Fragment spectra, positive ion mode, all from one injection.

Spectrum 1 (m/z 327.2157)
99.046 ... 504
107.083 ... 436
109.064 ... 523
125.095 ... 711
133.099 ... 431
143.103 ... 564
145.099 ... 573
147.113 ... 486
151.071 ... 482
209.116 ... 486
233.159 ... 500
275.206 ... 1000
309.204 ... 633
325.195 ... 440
Composition C18H31O5+; not identified further. A better scan would help confirm this. Much of the strong signal is not assigned to this ion. Retention 219 s.

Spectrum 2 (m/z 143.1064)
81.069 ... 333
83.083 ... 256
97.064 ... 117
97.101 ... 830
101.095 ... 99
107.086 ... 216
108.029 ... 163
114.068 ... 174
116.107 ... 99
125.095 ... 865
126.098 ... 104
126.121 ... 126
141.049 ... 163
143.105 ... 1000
Precursor loses H2O to 125.095, 2 H2O to 107.086, CH2O2 to 97.101, C2H6O to 97.064. By mass alone: 97.101 C7H13+. Formula: undetermined. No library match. Retention 219 s.

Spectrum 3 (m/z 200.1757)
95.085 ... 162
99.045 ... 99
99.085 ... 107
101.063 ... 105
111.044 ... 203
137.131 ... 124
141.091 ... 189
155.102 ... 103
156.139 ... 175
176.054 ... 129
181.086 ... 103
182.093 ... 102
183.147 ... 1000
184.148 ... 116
Best ion formula, uncertain: C10H22N3O+. A better scan would help confirm this. Retention 220 s.

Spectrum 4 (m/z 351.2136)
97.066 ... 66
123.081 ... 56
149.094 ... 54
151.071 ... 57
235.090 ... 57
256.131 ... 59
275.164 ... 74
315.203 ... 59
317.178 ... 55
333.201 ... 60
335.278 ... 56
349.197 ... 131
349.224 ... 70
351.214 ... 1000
Best ion formula, uncertain: C18H32NaO5+. This spectrum alone may not be enough to confirm it. Retention 220 s.

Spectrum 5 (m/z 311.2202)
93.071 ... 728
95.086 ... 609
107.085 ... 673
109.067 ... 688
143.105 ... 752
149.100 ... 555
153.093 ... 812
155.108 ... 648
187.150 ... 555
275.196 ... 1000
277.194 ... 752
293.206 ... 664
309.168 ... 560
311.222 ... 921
Composition C18H31O4+; not identified further. A better scan would help confirm this. Retention 221 s.

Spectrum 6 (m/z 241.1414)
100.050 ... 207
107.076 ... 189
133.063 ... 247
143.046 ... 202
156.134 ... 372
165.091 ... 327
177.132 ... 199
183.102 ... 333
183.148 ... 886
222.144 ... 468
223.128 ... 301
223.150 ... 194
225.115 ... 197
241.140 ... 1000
By mass alone: 100.050 C3H6N3O+. Formula: undetermined. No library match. Retention 221 s.

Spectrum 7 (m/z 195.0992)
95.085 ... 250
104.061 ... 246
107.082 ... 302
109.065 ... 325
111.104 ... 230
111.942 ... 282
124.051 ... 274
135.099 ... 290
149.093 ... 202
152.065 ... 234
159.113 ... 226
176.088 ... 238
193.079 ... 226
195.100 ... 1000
Best ion formula, uncertain: C9H16NaO3+. A better scan would help confirm this. Retention 221 s.

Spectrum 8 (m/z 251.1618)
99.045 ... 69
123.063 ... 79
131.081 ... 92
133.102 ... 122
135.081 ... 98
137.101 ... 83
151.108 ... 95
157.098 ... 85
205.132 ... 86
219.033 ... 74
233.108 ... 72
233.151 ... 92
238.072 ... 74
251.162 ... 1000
Best ion formula, uncertain: C13H24NaO3+. A better scan would help confirm this. Retention 222 s.

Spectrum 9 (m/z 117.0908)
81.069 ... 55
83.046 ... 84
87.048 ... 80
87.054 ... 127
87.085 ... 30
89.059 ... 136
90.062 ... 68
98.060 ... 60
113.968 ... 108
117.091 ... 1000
Likely formula C6H12O2 ([M+H]+, ion C6H13O2+). Retention 222 s.

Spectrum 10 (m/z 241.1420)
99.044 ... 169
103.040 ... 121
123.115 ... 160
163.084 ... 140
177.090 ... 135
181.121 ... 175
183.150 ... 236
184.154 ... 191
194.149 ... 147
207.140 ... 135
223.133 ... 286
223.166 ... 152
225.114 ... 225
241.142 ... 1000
Best ion formula, uncertain: C13H21O4+. A better scan would help confirm this. Retention 223 s.

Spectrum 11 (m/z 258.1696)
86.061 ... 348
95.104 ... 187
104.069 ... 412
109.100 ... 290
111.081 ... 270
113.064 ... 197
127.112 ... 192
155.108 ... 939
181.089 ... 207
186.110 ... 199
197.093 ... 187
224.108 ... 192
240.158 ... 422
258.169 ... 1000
Best ion formula, uncertain: C13H24NO4+. Much of the strong signal is not assigned to this ion. Retention 223 s.

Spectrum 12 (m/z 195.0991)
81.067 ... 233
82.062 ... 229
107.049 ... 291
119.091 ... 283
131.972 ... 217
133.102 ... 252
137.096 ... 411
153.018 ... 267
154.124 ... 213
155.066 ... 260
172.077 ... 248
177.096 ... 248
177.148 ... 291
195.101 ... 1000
Formula: undetermined. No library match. Retention 223 s.

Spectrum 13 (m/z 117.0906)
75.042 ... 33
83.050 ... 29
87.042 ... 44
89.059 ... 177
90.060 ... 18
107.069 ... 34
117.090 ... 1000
Likely formula C6H12O2 ([M+H]+, ion C6H13O2+). A better scan would help confirm this. Retention 223 s.
Ranked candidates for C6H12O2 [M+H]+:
  20% ethyl butanoate, CCCC(=O)OCC
  14% Ethyl isobutyrate, CCOC(=O)C(C)C
  10% Butyl acetate, CCCCOC(C)=O
  3% 2-ethyl-1,3-dioxane, CCC1OCCCO1
  53% none of these
Peak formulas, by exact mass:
  117.090 precursor
  89.059 C4H9O2+ loss of C2H4
  83.050 C5H7O+ loss of CH6O

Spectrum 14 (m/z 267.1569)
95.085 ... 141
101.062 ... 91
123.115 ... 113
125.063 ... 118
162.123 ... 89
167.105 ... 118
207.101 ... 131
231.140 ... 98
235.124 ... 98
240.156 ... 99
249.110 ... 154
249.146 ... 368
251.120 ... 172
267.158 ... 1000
Best ion formula, uncertain: C13H24NaO4+. Retention 224 s.

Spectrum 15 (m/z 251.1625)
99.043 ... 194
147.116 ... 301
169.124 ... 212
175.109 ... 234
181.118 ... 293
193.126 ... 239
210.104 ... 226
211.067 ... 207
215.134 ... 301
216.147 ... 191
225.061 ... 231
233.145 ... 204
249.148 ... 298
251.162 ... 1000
Best ion formula, uncertain: C13H24NaO3+. A better scan would help confirm this. Much of the strong signal is not assigned to this ion. Retention 224 s.

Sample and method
Listed for the study as a whole: Homo sapiens, environmental samples
MS platform: maXis
Preparation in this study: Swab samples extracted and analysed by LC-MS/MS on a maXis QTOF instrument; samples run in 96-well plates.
This injection: material: house wall surface
Study: Amazon skin and environmental samples
